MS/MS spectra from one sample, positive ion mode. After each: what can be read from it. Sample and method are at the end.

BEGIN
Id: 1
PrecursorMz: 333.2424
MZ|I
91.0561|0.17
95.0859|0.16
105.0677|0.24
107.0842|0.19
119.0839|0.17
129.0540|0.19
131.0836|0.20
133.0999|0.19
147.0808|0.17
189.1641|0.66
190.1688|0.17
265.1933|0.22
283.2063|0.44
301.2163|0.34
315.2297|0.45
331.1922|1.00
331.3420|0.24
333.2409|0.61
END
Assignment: Ion formula C21H33O3+; adduct and structure open. tR 7.2 min.

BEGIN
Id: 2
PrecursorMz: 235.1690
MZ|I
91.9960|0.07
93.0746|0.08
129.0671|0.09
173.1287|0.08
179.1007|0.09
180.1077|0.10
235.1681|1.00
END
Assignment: Tentative composition C15H23O2+. tR 7.3 min.

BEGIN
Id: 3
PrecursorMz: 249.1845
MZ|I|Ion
137.0576|0.03|
138.0653|0.01|
175.1108|0.02|C12H15O+
193.1224|0.50|C12H17O2+
194.1260|0.03|
249.1848|1.00|C16H25O2+ precursor
END
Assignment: [M+H]+ of C16H24O2; best candidate, uncertain: 3',5'-Bis(tert-butyl)-4'-hydroxyacetophenone, CC(=O)c1cc(C(C)(C)C)c(O)c(C(C)(C)C)c1. A better scan would help confirm this. tR 7.3 min.
Candidates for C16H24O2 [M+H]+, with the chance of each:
  3',5'-Bis(tert-butyl)-4'-hydroxyacetophenone, CC(=O)c1cc(C(C)(C)C)c(O)c(C(C)(C)C)c1, p=62%
  something else, p=38%

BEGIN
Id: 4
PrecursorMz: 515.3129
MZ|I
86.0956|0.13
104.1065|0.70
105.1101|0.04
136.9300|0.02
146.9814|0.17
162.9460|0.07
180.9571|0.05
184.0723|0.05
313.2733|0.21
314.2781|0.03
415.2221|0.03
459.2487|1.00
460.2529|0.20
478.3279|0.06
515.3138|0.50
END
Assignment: Losses from the precursor: C4H8 to 459.2487. Fragments with one fitting formula: 104.1065 C5H14NO+, 86.0956 C5H12N+. Commonly read as 104.1065 (choline), though other structures fit. tR 7.3 min.

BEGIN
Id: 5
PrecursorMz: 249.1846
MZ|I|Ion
97.0659|0.01|
124.0837|0.01|
133.0631|0.01|
137.0005|0.01|
137.0577|0.06|
193.1220|0.41|C12H17O2+
194.1261|0.05|
249.1849|1.00|C16H25O2+ precursor
END
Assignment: C16H25O2+; most likely C16H24O2 as [M+H]+. No structure assigned. A better scan would help confirm this. tR 7.3 min.
Candidates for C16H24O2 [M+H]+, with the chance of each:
  3',5'-Bis(tert-butyl)-4'-hydroxyacetophenone, CC(=O)c1cc(C(C)(C)C)c(O)c(C(C)(C)C)c1, p=39%
  1-(3,5-dibutyl-4-hydroxyphenyl)ethanone, CCCCc1cc(C(C)=O)cc(CCCC)c1O, p=3%
  something else, p=58%

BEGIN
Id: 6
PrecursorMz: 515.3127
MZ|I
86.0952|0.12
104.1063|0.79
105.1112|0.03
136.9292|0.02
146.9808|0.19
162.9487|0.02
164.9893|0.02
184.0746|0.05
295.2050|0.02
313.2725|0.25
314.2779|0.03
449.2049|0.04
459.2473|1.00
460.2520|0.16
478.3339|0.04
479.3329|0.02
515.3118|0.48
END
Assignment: Losses from the precursor: C4H8 to 459.2473. Fragments with one fitting formula: 104.1063 C5H14NO+, 86.0952 C5H12N+. Commonly read as 104.1063 (choline), though other structures fit. tR 7.3 min.

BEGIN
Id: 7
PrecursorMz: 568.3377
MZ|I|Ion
86.0963|0.12|C5H12N+
87.0993|0.02|
104.1062|0.73|C5H14NO+
105.1097|0.05|
124.9992|0.03|
146.9800|0.11|
184.0726|0.29|
185.0754|0.02|
345.2081|0.03|
363.2167|0.02|
363.2922|0.11|C26H37N+•
364.2932|0.02|
509.2641|0.73|C25H43NaO7P+
510.2652|0.28|
511.2689|0.07|
565.3353|0.13|
565.8324|0.17|
568.3375|1.00|C28H52NNaO7P+ precursor
END
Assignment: C28H52NNaO7P+; most likely C28H52NO7P as [M+Na]+. No structure assigned. tR 7.4 min.

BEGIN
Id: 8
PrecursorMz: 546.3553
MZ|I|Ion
86.0953|0.07|C5H12N+
104.1061|0.36|C5H14NO+
105.1096|0.04|
124.9993|0.14|C2H6O4P+
146.9801|0.07|
166.0611|0.02|
184.0726|1.00|C5H15NO4P+
185.0761|0.06|
339.2893|0.06|C21H39O3+
340.2936|0.02|
485.2638|0.06|
528.3481|0.07|
544.3379|0.24|
546.3546|0.92|C28H53NO7P+ precursor
END
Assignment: Probably LPC 20:3, C28H52NO7P, as [M+H]+. tR 7.4 min.

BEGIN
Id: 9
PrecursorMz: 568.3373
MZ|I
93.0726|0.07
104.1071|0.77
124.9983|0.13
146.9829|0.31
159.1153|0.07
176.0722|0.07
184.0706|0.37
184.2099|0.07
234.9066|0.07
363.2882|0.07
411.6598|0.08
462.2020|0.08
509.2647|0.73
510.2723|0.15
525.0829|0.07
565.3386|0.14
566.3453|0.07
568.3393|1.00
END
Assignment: Fragments with one fitting formula: 159.1153 C12H15+, 104.1071 C5H14NO+. Commonly read as 104.1071 (choline), though other structures fit. tR 7.4 min.

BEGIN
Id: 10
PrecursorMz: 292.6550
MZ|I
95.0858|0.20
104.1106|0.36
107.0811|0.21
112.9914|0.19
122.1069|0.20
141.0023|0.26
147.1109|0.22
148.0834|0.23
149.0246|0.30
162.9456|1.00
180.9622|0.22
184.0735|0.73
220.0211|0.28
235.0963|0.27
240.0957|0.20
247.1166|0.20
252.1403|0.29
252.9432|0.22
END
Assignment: Unknown. tR 7.4 min.

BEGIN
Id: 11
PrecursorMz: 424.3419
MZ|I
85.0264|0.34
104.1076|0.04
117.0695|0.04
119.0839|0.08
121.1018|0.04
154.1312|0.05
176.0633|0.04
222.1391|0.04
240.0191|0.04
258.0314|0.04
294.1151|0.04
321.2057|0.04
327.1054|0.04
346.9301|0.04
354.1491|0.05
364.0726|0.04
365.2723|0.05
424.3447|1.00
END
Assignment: Fragments with one fitting formula: 117.0695 C9H9+. tR 7.4 min.

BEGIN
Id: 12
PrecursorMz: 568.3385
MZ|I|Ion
86.0590|0.08|C4H8NO+
86.0989|0.13|
104.1059|0.44|C5H14NO+
124.0413|0.11|
134.9990|0.09|
167.1082|0.08|
184.0752|0.14|C12H10NO+
192.9580|0.10|
217.0254|0.08|
228.0310|0.08|
247.0828|0.09|C13H13NO4+•
258.0850|0.08|C9H18NNaO4P+
271.1063|0.09|C11H21NaO4P+
275.1935|0.09|
442.2697|0.09|
509.2641|0.68|C25H43NaO7P+
525.2257|0.10|
568.3347|1.00|C28H52NNaO7P+ precursor
END
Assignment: C28H52NNaO7P+; most likely C28H52NO7P as [M+Na]+. No structure assigned. A better scan would help confirm this. tR 7.4 min.

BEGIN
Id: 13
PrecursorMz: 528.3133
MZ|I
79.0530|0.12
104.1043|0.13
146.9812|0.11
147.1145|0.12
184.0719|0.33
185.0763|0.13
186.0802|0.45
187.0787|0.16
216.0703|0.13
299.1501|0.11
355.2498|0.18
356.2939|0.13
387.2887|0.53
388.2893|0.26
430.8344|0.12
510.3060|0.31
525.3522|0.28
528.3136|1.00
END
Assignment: Fragments with one fitting formula: 79.0530 C6H7+. tR 7.4 min.

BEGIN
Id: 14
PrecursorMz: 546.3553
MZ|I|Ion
86.0966|0.07|C5H12N+
104.1069|0.31|C5H14NO+
124.9998|0.16|C2H6O4P+
125.1022|0.02|
146.9821|0.11|
164.9930|0.02|
166.0646|0.05|C12H8N+
184.0732|1.00|C5H15NO4P+
185.0758|0.10|
240.1028|0.02|
339.2879|0.10|C21H39O3+
340.2909|0.04|
485.2661|0.16|
486.2651|0.02|
528.3444|0.04|
529.3469|0.02|
544.3394|0.52|
546.3553|0.88|C28H53NO7P+ precursor
END
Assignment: Tentatively the lipid LPC 20:3 (C28H52NO7P, [M+H]+). tR 7.4 min.

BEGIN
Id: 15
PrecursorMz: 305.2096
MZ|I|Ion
161.0930|0.06|
161.1413|0.05|
170.1085|0.04|
187.9962|0.05|
188.0209|0.04|
203.1099|0.04|
203.1406|0.04|
209.8630|0.04|
217.1560|0.24|
219.1748|0.05|
232.1778|0.10|
233.1839|0.06|
235.1711|0.21|
244.1288|0.04|
260.1804|0.05|
263.1999|0.80|C17H27O2+
264.2030|0.15|
305.2093|1.00|C19H29O3+ precursor
END
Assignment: Ion formula C19H29O3+; adduct and structure open. A better scan would help confirm this. tR 7.4 min.

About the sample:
Sample origin: Homo sapiens
MS platform: maXis 4G
Study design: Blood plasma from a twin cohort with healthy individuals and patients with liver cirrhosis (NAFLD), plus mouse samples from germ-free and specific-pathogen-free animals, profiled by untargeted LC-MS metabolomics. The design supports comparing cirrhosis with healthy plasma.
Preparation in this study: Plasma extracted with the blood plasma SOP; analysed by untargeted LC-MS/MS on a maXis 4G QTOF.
Clinical group: liver cirrhosis
Material: blood plasma
Data set: Nobel twin study blood plasma
Repository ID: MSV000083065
